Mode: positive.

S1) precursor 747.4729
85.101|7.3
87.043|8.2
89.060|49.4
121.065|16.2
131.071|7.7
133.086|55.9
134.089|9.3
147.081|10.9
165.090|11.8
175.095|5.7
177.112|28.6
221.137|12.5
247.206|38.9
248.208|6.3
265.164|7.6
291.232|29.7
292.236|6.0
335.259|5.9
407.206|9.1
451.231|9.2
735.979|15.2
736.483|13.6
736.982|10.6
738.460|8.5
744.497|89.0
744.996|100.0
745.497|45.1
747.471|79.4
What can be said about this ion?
Fragments with one fitting formula: 131.071 C6H11O3+, 121.065 C8H9O+, 89.060 C4H9O2+, 87.043 C4H7O2+, 85.101 C6H13+. Often a marker: 89.060 (polyethylene glycol unit); isomers are possible. Formula: undetermined. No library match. tR 371 s.

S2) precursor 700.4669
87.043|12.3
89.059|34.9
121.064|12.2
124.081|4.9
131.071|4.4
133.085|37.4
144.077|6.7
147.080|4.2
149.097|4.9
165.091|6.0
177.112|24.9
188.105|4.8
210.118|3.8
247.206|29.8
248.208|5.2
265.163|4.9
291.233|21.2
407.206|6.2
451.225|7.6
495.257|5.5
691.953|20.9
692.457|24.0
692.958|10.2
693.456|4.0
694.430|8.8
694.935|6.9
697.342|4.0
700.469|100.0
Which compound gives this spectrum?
Fragments with one fitting formula: 149.097 C10H13O+, 89.059 C4H9O2+, 87.043 C4H7O2+. Often a marker: 89.059 (polyethylene glycol unit); isomers are possible. Formula: undetermined. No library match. tR 372 s.

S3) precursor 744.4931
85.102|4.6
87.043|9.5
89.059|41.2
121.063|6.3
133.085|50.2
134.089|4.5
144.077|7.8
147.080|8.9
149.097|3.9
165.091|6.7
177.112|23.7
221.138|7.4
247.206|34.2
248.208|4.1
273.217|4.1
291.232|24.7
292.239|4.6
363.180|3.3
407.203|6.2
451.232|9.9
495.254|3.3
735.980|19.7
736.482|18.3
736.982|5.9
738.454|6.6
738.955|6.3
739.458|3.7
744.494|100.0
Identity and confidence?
Fragments with one fitting formula: 149.097 C10H13O+, 144.077 C5H10N3O2+, 89.059 C4H9O2+, 85.102 C6H13+. Often a marker: 89.059 (polyethylene glycol unit); isomers are possible. Formula: undetermined. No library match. tR 372 s.

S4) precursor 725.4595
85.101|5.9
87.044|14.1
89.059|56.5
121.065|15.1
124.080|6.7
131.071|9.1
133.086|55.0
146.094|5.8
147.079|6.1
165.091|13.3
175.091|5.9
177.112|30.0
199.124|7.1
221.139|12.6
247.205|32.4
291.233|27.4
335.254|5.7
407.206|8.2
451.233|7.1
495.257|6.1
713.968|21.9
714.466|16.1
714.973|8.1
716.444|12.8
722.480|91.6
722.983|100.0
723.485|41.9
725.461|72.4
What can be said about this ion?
Fragments with one fitting formula: 165.091 C10H13O2+, 131.071 C6H11O3+, 121.065 C8H9O+, 89.059 C4H9O2+, 87.044 C4H7O2+, 85.101 C6H13+. Often a marker: 89.059 (polyethylene glycol unit); isomers are possible. Formula: undetermined. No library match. tR 372 s.

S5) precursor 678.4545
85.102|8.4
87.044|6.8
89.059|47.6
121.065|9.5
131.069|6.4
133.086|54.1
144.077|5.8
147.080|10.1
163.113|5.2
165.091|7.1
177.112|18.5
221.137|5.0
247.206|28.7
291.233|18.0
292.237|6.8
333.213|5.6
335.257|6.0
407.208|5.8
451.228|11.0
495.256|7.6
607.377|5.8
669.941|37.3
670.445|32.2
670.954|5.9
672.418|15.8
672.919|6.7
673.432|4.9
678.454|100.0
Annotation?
Fragments with one fitting formula: 165.091 C10H13O2+, 144.077 C5H10N3O2+, 121.065 C8H9O+, 89.059 C4H9O2+, 87.044 C4H7O2+. Often a marker: 89.059 (polyethylene glycol unit); isomers are possible. Formula: undetermined. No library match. tR 374 s.

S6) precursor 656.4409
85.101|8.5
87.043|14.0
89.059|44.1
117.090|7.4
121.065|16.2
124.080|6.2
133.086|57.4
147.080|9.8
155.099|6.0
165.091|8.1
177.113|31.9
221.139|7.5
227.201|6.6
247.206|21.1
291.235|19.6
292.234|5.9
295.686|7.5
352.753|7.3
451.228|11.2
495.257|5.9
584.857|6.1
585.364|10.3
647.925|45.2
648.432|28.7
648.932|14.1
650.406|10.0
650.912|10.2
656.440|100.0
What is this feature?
Fragments with one fitting formula: 121.065 C8H9O+, 89.059 C4H9O2+, 85.101 C6H13+. Often a marker: 89.059 (polyethylene glycol unit); isomers are possible. Formula: undetermined. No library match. tR 374 s.

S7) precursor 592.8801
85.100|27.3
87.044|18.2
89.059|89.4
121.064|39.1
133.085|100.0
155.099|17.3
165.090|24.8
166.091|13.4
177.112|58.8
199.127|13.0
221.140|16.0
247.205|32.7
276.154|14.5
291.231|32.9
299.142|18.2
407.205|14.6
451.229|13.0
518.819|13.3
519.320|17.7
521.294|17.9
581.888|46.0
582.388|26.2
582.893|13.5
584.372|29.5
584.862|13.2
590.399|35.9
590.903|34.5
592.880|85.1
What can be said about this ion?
Fragments with one fitting formula: 87.044 C4H7O2+. Formula: undetermined. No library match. tR 374 s.

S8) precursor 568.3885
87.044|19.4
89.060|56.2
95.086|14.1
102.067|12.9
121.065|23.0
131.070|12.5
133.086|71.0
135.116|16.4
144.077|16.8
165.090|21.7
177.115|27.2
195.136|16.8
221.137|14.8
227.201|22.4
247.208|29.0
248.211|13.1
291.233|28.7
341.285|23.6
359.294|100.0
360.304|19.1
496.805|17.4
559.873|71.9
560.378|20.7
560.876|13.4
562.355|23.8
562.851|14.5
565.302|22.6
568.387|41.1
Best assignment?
Fragments with one fitting formula: 135.116 C10H15+, 121.065 C8H9O+, 89.060 C4H9O2+, 87.044 C4H7O2+. Often a marker: 89.060 (polyethylene glycol unit); isomers are possible. Formula: undetermined. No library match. tR 374 s.

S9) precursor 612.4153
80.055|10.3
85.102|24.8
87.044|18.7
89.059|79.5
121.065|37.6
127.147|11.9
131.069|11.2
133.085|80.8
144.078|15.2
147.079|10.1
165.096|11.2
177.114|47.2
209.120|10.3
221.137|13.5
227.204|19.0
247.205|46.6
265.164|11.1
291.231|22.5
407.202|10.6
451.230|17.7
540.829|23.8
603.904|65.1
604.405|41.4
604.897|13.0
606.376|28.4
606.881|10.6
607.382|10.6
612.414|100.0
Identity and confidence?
Fragments with one fitting formula: 127.147 C9H19+, 121.065 C8H9O+, 89.059 C4H9O2+, 87.044 C4H7O2+. Often a marker: 89.059 (polyethylene glycol unit); isomers are possible. Formula: undetermined. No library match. tR 375 s.

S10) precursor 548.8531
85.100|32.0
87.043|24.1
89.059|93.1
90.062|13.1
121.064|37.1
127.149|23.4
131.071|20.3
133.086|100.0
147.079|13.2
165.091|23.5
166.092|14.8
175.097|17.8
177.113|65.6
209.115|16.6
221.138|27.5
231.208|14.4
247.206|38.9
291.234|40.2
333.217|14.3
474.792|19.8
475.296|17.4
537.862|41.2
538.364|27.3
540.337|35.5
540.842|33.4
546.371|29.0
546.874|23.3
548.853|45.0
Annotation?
Fragments with one fitting formula: 121.064 C8H9O+, 89.059 C4H9O2+, 87.043 C4H7O2+. Often a marker: 89.059 (polyethylene glycol unit); isomers are possible. Formula: undetermined. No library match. tR 375 s.

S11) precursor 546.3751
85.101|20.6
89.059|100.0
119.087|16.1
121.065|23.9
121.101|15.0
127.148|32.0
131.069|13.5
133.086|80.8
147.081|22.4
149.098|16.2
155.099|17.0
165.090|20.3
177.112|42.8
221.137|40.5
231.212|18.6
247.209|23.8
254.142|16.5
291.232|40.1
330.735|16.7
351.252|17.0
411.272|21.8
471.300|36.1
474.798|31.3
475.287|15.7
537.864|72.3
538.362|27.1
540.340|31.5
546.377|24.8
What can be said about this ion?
Fragments with one fitting formula: 127.148 C9H19+, 121.101 C9H13+, 121.065 C8H9O+, 89.059 C4H9O2+, 85.101 C6H13+. Often a marker: 89.059 (polyethylene glycol unit); isomers are possible. Formula: undetermined. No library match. tR 375 s.

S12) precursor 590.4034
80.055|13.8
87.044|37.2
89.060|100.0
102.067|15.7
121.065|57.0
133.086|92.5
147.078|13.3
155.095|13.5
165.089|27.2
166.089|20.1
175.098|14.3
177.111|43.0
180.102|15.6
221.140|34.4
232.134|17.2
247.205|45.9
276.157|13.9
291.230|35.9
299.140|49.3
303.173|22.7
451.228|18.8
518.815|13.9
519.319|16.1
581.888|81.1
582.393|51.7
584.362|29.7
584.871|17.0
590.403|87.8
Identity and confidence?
Fragments with one fitting formula: 121.065 C8H9O+, 89.060 C4H9O2+, 87.044 C4H7O2+. Often a marker: 89.060 (polyethylene glycol unit); isomers are possible. Formula: undetermined. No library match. tR 375 s.

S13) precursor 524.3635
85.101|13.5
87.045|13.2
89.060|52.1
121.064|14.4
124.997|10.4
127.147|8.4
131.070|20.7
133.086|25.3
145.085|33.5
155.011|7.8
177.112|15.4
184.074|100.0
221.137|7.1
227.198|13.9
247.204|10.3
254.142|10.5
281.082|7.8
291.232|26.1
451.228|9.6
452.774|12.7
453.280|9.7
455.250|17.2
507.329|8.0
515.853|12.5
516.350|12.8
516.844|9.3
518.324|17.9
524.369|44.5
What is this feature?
Fragments with one fitting formula: 131.070 C6H11O3+, 89.060 C4H9O2+, 85.101 C6H13+. Often a marker: 89.060 (polyethylene glycol unit); isomers are possible. Formula: undetermined. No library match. tR 376 s.

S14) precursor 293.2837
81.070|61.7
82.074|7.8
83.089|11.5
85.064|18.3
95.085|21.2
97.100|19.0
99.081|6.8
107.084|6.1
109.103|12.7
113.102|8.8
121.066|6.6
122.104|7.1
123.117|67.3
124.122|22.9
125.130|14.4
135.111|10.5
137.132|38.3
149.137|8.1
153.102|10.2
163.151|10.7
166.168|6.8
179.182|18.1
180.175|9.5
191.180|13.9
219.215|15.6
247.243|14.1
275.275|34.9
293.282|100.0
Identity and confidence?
The ion is C20H37O+. tR 377 s.

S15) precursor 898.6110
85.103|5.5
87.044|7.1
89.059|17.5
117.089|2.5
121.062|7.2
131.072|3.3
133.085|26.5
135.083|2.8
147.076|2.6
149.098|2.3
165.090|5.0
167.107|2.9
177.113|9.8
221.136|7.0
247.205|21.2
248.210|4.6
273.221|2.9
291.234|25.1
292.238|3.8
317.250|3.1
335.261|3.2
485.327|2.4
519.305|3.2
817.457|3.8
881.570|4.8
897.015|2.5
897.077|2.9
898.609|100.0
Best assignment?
Ion formula probably C45H88NO16+. This scan alone may not settle the call. tR 377 s.
Peaks:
- 87.044 C4H7O2+
- 89.059 C4H9O2+
- 165.090 C10H13O2+
- 167.107 C10H15O2+
- 247.205 C17H27O+
- 273.221 C19H29O+
- 335.261 C24H33N+•
- 485.327 C30H45O5+
- 519.305 C25H45NO10+•
- 898.609 precursor
Chance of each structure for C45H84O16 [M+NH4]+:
- CCCCCCCCCc1ccc(OCCOCCOCCOCCOCCOCCOCCOCCOCCOCCOCCOCCOCCOCCOCCO)cc1 (0.27)
- none of these (0.73)

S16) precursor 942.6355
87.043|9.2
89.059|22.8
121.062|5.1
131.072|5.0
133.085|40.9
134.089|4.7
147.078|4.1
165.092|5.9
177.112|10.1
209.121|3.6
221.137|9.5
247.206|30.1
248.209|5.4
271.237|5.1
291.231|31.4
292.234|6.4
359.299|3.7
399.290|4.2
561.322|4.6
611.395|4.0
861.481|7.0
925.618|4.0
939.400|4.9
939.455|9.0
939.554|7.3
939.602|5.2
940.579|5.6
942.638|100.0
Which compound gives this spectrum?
Fragments with one fitting formula: 165.092 C10H13O2+. Formula: undetermined. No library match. tR 377 s.

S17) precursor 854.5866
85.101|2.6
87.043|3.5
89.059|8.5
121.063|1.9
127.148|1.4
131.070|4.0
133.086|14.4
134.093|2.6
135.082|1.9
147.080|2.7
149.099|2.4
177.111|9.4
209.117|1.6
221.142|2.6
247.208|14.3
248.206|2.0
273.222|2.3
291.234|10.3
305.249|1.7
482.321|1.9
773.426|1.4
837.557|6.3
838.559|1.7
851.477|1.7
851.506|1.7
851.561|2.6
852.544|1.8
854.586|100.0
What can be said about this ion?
[M+NH4]+ of C43H80O15; a weak lead is CCCCCCCCCc1ccc(OCCOCCOCCOCCOCCOCCOCCOCCOCCOCCOCCOCCOCCOCCO)cc1 or something close to it. tR 378 s.
Peaks:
- 85.101 C6H13+
- 87.043 C4H7O2+
- 89.059 C4H9O2+
- 127.148 C9H19+
- 131.070 C6H11O3+
- 147.080 C10H11O+
- 209.117 C12H17O3+
- 221.142 C13H19NO2+•
- 273.222 C19H29O+
- 837.557 C43H81O15+ (loss of NH3)
- 854.586 precursor
Chance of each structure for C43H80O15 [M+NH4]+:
- CCCCCCCCCc1ccc(OCCOCCOCCOCCOCCOCCOCCOCCOCCOCCOCCOCCOCCOCCO)cc1 (0.41)
- CCCCCCC(C)(C)c1ccc(OCCOCCOCCOCCOCCOCCOCCOCCOCCOCCOCCOCCOCCOCCO)cc1 (0.19)
- none of these (0.40)

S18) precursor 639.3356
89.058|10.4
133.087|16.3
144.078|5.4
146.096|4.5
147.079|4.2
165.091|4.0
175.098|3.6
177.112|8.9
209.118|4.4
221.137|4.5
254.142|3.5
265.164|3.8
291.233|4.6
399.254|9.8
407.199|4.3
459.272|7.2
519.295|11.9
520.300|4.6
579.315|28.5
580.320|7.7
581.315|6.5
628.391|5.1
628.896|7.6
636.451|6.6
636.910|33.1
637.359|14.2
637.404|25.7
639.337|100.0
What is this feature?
Ion formula probably C31H52NaO12+. This scan alone may not settle the call. tR 379 s.

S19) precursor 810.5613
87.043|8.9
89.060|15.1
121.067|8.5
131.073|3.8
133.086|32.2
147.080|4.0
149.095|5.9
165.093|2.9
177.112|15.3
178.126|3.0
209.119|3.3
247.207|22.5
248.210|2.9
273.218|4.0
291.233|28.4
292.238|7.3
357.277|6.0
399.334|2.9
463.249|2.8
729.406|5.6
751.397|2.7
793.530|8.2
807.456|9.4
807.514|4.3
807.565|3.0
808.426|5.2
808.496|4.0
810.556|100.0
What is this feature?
Ion formula probably C41H80NO14+. This scan alone may not settle the call. tR 379 s.

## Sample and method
Sample origin: Homo sapiens
Instrument: maXis
Study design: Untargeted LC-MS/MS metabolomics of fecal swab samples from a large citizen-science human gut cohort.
Material: feces
Extract: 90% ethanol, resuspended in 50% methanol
Data set: AmericanGut3K dataset
